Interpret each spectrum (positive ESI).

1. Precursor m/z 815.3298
'109.0075': 44, '127.0213': 73, '195.0394': 937 (C11H8NaO2+)
'196.0417': 195, '213.0445': 201, '281.0668': 1000 (C13H13O7+)
'282.0665': 169, '283.0692': 36, '299.0735': 120
'300.0771': 42, '367.0927': 352, '368.0888': 74
'385.0981': 48, '453.1089': 80 (C13H25O17+)
Assignment: [M+Na]+ of C36H56O19; best candidate, uncertain: CC(O)CC(=O)OC(C)CC(=O)OC(C)CC(=O)OC(C)CC(=O)OC(C)CC(=O)OC(C)CC(=O)OC(C)CC(=O)OC(C)CC(=O)OC(C)CC(=O)O. A better scan would help confirm this. (p = 0.70). Retention 2.2 min.
Structure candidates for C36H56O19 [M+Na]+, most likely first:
CC(O)CC(=O)OC(C)CC(=O)OC(C)CC(=O)OC(C)CC(=O)OC(C)CC(=O)OC(C)CC(=O)OC(C)CC(=O)OC(C)CC(=O)OC(C)CC(=O)O (70%)
other (30%)

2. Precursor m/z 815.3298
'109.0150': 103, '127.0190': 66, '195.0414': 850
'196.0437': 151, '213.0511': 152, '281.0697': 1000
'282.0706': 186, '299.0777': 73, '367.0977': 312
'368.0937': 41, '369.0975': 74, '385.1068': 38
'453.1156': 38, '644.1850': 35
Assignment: Best ion formula, uncertain: C36H56NaO19+. A better scan would help confirm this. Retention 2.2 min.

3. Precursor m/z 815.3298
'195.0589': 646, '211.1194': 52, '213.0719': 132 (C8H14NaO5+)
'214.0698': 70, '281.0985': 1000, '282.0980': 329
'291.1926': 62, '299.1102': 148, '328.1842': 53
'367.1335': 279, '368.1364': 131, '453.1617': 70 (C18H29O13+)
'454.1563': 65, '471.1717': 60
Assignment: [M+Na]+ of C36H56O19, probably CC(O)CC(=O)OC(C)CC(=O)OC(C)CC(=O)OC(C)CC(=O)OC(C)CC(=O)OC(C)CC(=O)OC(C)CC(=O)OC(C)CC(=O)OC(C)CC(=O)O. (p = 0.73). Retention 2.2 min.
Structure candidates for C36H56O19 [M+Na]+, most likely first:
CC(O)CC(=O)OC(C)CC(=O)OC(C)CC(=O)OC(C)CC(=O)OC(C)CC(=O)OC(C)CC(=O)OC(C)CC(=O)OC(C)CC(=O)OC(C)CC(=O)O (73%)
other (27%)

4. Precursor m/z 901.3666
'108.9777': 56 (CHO6+), '126.9775': 25, '194.9740': 619 (C2H4NaO9+)
'212.9756': 108, '280.9727': 1000 (C5H6NaO12+), '281.9751': 91
'298.9736': 100 (C3H7O16+), '366.9725': 380, '367.9764': 62
'384.9728': 43, '385.9788': 27, '452.9651': 183
'470.9703': 29, '538.9683': 41
Assignment: [M+Na]+ of C40H62O21, probably CC(O)CC(=O)OC(C)CC(=O)OC(C)CC(=O)OC(C)CC(=O)OC(C)CC(=O)OC(C)CC(=O)OC(C)CC(=O)OC(C)CC(=O)OC(C)CC(=O)OC(C)CC(=O)O. A better scan would help confirm this. (p = 0.72). Retention 2.2 min.
Structure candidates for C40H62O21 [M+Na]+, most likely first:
CC(O)CC(=O)OC(C)CC(=O)OC(C)CC(=O)OC(C)CC(=O)OC(C)CC(=O)OC(C)CC(=O)OC(C)CC(=O)OC(C)CC(=O)OC(C)CC(=O)OC(C)CC(=O)O (72%)
other (28%)

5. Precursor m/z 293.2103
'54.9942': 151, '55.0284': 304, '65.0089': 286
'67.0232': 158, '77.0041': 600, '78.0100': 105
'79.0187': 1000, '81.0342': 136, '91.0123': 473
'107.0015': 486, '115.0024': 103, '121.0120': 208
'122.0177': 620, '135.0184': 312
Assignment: Ion formula C18H29O3+; adduct and structure open. A better scan would help confirm this. Some main peaks are unassigned, so the spectrum may be mixed. Retention 2.2 min.

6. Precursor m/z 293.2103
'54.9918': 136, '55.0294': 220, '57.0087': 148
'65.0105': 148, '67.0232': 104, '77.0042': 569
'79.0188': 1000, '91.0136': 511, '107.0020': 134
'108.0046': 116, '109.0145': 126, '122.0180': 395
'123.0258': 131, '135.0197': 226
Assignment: Ion formula C18H29O3+; adduct and structure open. A better scan would help confirm this. Some main peaks are unassigned, so the spectrum may be mixed. Retention 2.2 min.

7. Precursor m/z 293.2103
'53.0372': 255 (C4H5+), '55.0159': 267, '55.0537': 553 (C4H7+)
'65.0371': 258 (C5H5+), '67.0533': 819 (C5H7+), '77.0376': 914 (C6H5+)
'78.0401': 249, '79.0532': 728 (C6H7+), '91.0533': 1000 (C7H7+)
'93.0683': 168 (C7H9+), '105.0700': 197 (C8H9+), '107.0834': 165
'109.0604': 242, '135.0786': 336 (C9H11O+)
Assignment: Ion C18H29O3+, likely [M+H]+ of C18H28O3; structure open. (p = 0.82). Retention 2.3 min.

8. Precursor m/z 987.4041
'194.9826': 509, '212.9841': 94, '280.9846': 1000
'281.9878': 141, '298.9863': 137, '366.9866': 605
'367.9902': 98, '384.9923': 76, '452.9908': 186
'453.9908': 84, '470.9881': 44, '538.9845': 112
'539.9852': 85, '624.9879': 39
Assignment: Ion formula C44H68NaO23+; adduct and structure open. A better scan would help confirm this. Some main peaks are unassigned, so the spectrum may be mixed. Retention 2.3 min.

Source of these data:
Species: Antarctic bacteria
Acquired on: Agilent QTOF
Study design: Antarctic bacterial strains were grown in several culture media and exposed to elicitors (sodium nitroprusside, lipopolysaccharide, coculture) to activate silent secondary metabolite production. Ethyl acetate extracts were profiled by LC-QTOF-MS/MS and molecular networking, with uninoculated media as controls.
Medium: ISP2
Project: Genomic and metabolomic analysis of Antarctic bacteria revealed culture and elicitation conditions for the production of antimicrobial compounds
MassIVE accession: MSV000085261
